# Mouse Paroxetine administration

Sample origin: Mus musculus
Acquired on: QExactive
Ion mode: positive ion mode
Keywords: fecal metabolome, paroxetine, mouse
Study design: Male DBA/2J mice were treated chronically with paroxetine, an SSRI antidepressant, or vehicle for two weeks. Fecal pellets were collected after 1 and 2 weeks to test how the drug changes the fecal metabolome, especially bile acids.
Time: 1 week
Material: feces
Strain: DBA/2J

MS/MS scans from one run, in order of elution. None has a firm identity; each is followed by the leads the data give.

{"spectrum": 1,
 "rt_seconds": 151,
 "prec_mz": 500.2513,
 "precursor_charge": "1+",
 "data": [[69.070, 5, "C5H9+"], [70.066, 66, "C4H8N+"], [72.081, 44, "C4H10N+"], [74.060, 6, "C3H8NO+"], [84.045, 7, "C4H6NO+"], [84.081, 21, "C5H10N+"], [86.097, 100, "C5H12N+"], [87.100, 6], [88.039, 4, "C3H6NO2+"], [102.055, 6, "C4H8NO2+"], [110.071, 12, "C5H8N3+"], [116.071, 22, "C5H10NO2+"], [120.081, 56], [121.085, 6], [129.102, 10, "C6H13N2O+"], [130.086, 6, "C6H12NO2+"], [132.102, 7, "C6H14NO2+"], [136.076, 15, "C8H10NO+"], [143.118, 11, "C7H15N2O+"], [155.082, 5, "C7H11N2O2+"], [166.087, 14, "C9H12NO2+"], [171.113, 10, "C8H15N2O2+"], [187.144, 11, "C9H19N2O2+"], [201.124, 5, "C9H17N2O3+"], [215.139, 13, "C10H19N2O3+"], [217.098, 5, "C12H13N2O2+"], [229.155, 24, "C11H21N2O3+"], [230.158, 5], [235.108, 6, "C12H15N2O3+"], [237.124, 5, "C12H17N2O3+"], [249.124, 5, "C13H17N2O3+"], [263.102, 11, "C13H15N2O4+"], [272.160, 13, "C12H22N3O4+"], [357.250, 5], [401.183, 7, "C20H25N4O5+"], [500.247, 11, "C23H35N5NaO6+ precursor"]]}
Call: Ion formula probably C23H35N5NaO6+. This ion alone may not settle the call. Confidence 0.59.

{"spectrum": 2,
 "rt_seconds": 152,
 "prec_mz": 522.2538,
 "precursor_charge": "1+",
 "data": [[70.065, 41, "C4H8N+"], [72.081, 19, "C4H10N+"], [74.060, 4, "C3H8NO+"], [84.045, 10, "C4H6NO+"], [84.081, 11, "C5H10N+"], [86.097, 100, "C5H12N+"], [87.056, 5, "C3H7N2O+"], [87.100, 5], [101.071, 7, "C4H9N2O+"], [102.055, 8, "C4H8NO2+"], [110.071, 6, "C5H8N3+"], [116.071, 8, "C5H10NO2+"], [120.081, 53], [129.066, 5, "C5H9N2O2+"], [129.102, 5, "C6H13N2O+"], [130.086, 4], [132.102, 7, "C6H14NO2+"], [136.076, 29, "C8H10NO+"], [143.118, 5, "C7H15N2O+"], [157.134, 6, "C8H17N2O+"], [159.092, 5, "C10H11N2+"], [166.087, 10, "C9H12NO2+"], [177.103, 6, "C10H13N2O+"], [183.113, 6, "C9H15N2O2+"], [186.088, 5, "C7H12N3O3+"], [200.140, 9, "C9H18N3O2+"], [201.124, 19, "C9H17N2O3+"], [217.081, 6, "C8H13N2O5+"], [228.135, 4, "C10H18N3O3+"], [229.119, 9, "C10H17N2O4+"], [229.154, 6, "C11H21N2O3+"], [244.092, 13, "C9H14N3O5+"], [245.076, 10, "C9H13N2O6+"], [277.117, 7], [279.170, 10, "C15H23N2O3+"], [357.178, 5, "C15H25N4O6+"]]}
Call: Ion formula probably C24H36N5O8+. This ion alone may not settle the call. Confidence 0.54.

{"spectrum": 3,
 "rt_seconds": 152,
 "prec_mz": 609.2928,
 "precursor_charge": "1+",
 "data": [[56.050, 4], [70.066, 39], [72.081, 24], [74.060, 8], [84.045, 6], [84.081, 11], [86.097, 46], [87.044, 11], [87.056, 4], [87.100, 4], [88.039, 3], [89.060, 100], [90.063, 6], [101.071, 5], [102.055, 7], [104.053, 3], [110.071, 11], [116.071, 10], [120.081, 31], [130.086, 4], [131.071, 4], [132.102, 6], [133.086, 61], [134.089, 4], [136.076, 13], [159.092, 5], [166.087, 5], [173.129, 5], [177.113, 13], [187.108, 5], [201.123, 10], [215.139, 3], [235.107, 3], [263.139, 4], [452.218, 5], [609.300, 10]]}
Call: Fragments with one fitting formula: 136.076 C8H10NO+, 116.071 C5H10NO2+, 102.055 C4H8NO2+, 89.060 C4H9O2+, 87.044 C4H7O2+, 86.097 C5H12N+, 84.081 C5H10N+, 84.045 C4H6NO+, 74.060 C3H8NO+, 72.081 C4H10N+, 70.066 C4H8N+. No confident formula. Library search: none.
